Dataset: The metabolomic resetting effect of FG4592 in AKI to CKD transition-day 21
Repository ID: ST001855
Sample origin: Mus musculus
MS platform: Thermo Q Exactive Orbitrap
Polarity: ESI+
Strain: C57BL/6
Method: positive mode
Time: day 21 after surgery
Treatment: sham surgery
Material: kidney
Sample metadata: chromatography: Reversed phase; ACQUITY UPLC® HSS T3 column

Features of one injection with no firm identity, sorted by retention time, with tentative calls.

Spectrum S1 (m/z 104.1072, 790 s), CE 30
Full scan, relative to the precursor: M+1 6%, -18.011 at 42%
strong (>30%): 58.066 [C3H8N+ dimethyliminium] 104.107 [precursor]
medium (5-30%): 60.082 [C3H10N+ protonated trimethylamine] 86.061 87.045
weak (<5%): 69.034
Annotation: [M]+ of C5H14NO, probably Choline, C[N+](C)(C)CCO. This scan alone may not settle the call. (p = 0.88).
Ranked candidates for C5H14NO [M]+: Choline, C[N+](C)(C)CCO, p=88%; none of these, p=12%

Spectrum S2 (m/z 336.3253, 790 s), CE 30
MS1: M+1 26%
strong (>30%): 67.055 [C5H7+] 69.071 [C5H9+] 81.070 [C6H9+] 83.086 [C6H11+] 95.086 [C7H11+] 97.102 [C7H13+] 102.092 [C5H12NO+] 109.101 [C8H13+] 123.117 [C9H15+] 319.300 [C22H39O+]
medium (5-30%): 55.055 [C4H7+] 57.071 [C4H9+] 71.086 [C5H11+] 93.070 [C7H9+] 97.065 [C6H9O+] 107.086 [C8H11+] 111.117 [C8H15+] 119.086 [C9H11+] 121.101 [C9H13+] 133.101 [C10H13+] 135.117 [C10H15+] 137.133 [C10H17+] 147.117 [C11H15+] 149.133 [C11H17+] 202.108 283.264 301.288 336.327 [precursor]
Annotation: Tentatively the lipid FA 22:2 amide (C22H41NO, [M+H]+). (p = 0.61)

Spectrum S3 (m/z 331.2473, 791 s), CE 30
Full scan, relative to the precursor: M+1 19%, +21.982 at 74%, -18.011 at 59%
strong (>30%): 57.071 [C4H9+] 60.045 71.086 [C5H11+] 74.061 81.070 [C6H9+] 83.086 [C6H11+] 85.102 [C6H13+] 95.086 [C7H11+] 109.101 [C8H13+] 113.096 [C7H13O+] 122.081 277.216 [C18H29O2+] 284.295 295.226 [C18H31O3+]
medium (5-30%): 56.050 58.066 67.055 [C5H7+] 69.071 [C5H9+] 88.076 97.102 [C7H13+] 102.055 118.087 121.102 [C9H13+] 123.117 [C9H15+] 139.112 [C9H15O+] 185.118 [C10H17O3+] 296.295 314.307
Annotation: Ion C18H35O5+, likely [M+H]+ of C18H34O5; structure open. (p = 0.89)

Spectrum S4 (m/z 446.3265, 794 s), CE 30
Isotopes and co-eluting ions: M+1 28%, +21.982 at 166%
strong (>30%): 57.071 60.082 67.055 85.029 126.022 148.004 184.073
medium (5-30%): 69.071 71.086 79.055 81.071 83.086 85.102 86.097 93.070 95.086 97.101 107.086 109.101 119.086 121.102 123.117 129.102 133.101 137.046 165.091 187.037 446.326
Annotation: Ranked ion formulas (unconfirmed): C27H44NO4+ (78% of fragment height). Assuming C27H44NO4+: fragments: 165.091 C10H13O2+, 133.101 C10H13+, 123.117 C9H15+, 121.102 C9H13+, 119.086 C9H11+, 109.101 C8H13+, 107.086 C8H11+, 97.101 C7H13+, 95.086 C7H11+, 93.070 C7H9+, 86.097 C5H12N+, 85.102 C6H13+, 85.029 C4H5O2+, 83.086 C6H11+, 81.071 C6H9+, 79.055 C6H7+, 71.086 C5H11+, 69.071 C5H9+, 67.055 C5H7+, 60.082 C3H10N+, 57.071 C4H9+. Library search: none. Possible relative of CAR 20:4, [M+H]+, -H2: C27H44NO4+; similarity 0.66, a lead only.

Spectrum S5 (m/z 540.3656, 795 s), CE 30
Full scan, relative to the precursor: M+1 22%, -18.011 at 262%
strong (>30%): 104.107 [C5H14NO+] 184.073 [C5H15NO4P+]
medium (5-30%): 86.097 [C5H12N+] 540.367 [precursor]
weak (<5%): 340.322 [C21H42NO2+]
Annotation: Ion C26H55NO8P+, likely [M+H]+ of C26H54NO8P; structure open. Likely class: Glycerophospholipids. (p = 0.92)

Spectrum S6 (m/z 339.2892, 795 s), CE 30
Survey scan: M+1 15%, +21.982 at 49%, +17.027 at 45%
strong (>30%): 57.071 [C4H9+] 69.071 [C5H9+] 72.045 81.070 [C6H9+] 83.086 [C6H11+] 95.086 [C7H11+] 97.102 [C7H13+] 109.101 [C8H13+] 123.117 [C9H15+] 147.092 183.091 194.048 211.087 255.137 256.144 267.185 279.232 [C18H31O2+] 280.235
medium (5-30%): 58.066 67.055 [C5H7+] 71.086 [C5H11+] 111.117 [C8H15+] 121.101 [C9H13+] 135.117 [C10H15+] 231.098 258.170 283.263 [C18H35O2+] 339.290 [precursor]
Annotation: Ion formula C21H39O3+; adduct and structure open. (p = 0.99)

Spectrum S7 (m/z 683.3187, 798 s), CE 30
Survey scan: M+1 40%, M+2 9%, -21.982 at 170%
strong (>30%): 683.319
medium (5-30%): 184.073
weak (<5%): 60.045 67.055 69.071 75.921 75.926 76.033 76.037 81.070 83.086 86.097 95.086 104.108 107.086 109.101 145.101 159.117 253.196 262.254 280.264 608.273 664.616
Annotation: Fragments with one fitting formula: 109.101 C8H13+, 107.086 C8H11+, 104.108 C5H14NO+, 95.086 C7H11+, 86.097 C5H12N+, 83.086 C6H11+, 60.045 C2H6NO+. No confident formula. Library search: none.

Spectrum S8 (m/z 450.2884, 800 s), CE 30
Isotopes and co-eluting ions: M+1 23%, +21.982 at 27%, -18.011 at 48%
strong (>30%): 126.022 [C2H8NO3S+]
medium (5-30%): 57.071 [C4H9+] 67.055 [C5H7+] 81.070 [C6H9+] 83.086 [C6H11+] 95.086 [C7H11+] 107.086 [C8H11+] 109.102 [C8H13+] 121.101 [C9H13+] 135.117 [C10H15+] 147.117 [C11H15+] 161.132 [C12H17+] 184.073 271.242 [C20H31+] 289.252
weak (<5%): 69.070 85.102 93.070 [C7H9+] 97.101 113.096 [C7H13O+] 127.112 131.085 133.101 [C10H13+] 145.101 149.133 173.132 [C13H17+] 175.148 177.163 [C13H21+]
Annotation: Best ion formula, uncertain: C22H44NO6S+. (p = 0.67)
